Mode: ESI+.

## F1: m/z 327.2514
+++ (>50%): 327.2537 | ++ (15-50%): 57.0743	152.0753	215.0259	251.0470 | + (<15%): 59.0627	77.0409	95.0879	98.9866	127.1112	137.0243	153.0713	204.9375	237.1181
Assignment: Tentative composition C19H35O4+. A better scan would help confirm this. Eluted at 3.1 min.

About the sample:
Species: Homo sapiens
Material: vitreous body
Clinical group: proliferative diabetic retinopathy
Method: positive mode
Study: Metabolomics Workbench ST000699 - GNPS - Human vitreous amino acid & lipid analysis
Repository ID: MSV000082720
